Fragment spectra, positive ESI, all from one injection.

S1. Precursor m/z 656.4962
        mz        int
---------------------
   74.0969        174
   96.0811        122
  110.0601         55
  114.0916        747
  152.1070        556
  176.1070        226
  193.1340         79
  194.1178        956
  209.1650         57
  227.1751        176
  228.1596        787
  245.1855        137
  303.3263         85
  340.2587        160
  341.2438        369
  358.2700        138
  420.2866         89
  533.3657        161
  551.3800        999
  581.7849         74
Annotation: By mass alone: 152.1070 C9H14NO+, 114.0916 C6H12NO+, 110.0601 C6H8NO+, 96.0811 C6H10N+, 74.0969 C4H12N+. No confident formula. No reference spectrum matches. Observed at 313 s.

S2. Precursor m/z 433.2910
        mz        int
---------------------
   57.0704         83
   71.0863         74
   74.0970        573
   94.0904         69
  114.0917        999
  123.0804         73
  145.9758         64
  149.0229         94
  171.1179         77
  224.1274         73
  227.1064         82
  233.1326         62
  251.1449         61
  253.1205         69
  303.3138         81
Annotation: By mass alone: 123.0804 C8H11O+, 114.0917 C6H12NO+, 74.0970 C4H12N+, 57.0704 C4H9+. No confident formula. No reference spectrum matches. Observed at 292 s.

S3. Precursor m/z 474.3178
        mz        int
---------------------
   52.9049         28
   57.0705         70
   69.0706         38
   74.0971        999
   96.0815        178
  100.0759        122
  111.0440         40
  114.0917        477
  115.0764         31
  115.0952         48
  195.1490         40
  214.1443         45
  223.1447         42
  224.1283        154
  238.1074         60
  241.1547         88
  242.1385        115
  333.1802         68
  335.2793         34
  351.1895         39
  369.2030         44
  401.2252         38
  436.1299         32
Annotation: By mass alone: 114.0917 C6H12NO+, 100.0759 C5H10NO+, 96.0815 C6H10N+, 74.0971 C4H12N+. Formula candidates: C23H44N3O7+ (score 0.13, explains 67%). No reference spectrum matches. Observed at 307 s.

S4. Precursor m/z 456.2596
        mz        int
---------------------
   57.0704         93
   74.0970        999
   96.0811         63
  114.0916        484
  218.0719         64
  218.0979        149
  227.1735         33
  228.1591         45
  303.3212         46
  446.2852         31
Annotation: By mass alone: 114.0916 C6H12NO+, 96.0811 C6H10N+, 74.0970 C4H12N+, 57.0704 C4H9+. No confident formula. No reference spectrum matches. Observed at 307 s.

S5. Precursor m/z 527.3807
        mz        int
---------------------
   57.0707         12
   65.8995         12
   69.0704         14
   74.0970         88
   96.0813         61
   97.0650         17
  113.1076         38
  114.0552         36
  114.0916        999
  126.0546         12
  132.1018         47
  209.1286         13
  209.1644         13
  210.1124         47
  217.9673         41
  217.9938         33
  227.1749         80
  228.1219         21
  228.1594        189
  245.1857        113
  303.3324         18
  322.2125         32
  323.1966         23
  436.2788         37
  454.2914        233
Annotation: Ion C27H51N4O6+, likely [M+H]+ of C27H50N4O6; structure open. This scan alone may not settle the call. Observed at 296 s.

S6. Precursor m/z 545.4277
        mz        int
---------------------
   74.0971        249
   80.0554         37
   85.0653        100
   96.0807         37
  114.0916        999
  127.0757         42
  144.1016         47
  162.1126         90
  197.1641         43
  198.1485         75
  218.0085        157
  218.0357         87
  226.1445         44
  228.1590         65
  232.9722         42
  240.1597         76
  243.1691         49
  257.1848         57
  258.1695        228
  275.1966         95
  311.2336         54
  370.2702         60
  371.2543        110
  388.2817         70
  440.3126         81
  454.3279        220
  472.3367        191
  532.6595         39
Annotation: By mass alone: 162.1126 C7H16NO3+, 114.0916 C6H12NO+, 85.0653 C5H9O+, 74.0971 C4H12N+. No confident formula. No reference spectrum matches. Observed at 311 s.

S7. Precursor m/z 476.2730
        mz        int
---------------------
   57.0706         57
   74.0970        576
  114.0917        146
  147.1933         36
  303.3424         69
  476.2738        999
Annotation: Best ion formula, uncertain: C23H39N3NaO6+. Another ion of the same compound would help confirm this. Observed at 327 s.

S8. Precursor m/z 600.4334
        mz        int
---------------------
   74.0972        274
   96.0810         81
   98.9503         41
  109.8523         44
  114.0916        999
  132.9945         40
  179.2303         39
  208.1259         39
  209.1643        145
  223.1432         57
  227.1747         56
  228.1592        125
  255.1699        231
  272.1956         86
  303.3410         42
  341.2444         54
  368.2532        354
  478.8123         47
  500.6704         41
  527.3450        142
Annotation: By mass alone: 114.0916 C6H12NO+, 96.0810 C6H10N+. No confident formula. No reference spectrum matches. Observed at 304 s.

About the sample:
Source given for the study: environmental samples
Instrument: Q Exactive
Method: LC-MS/MS positive mode, Q Exactive
Material: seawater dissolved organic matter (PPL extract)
Setting: shipboard incubation experiment
Study: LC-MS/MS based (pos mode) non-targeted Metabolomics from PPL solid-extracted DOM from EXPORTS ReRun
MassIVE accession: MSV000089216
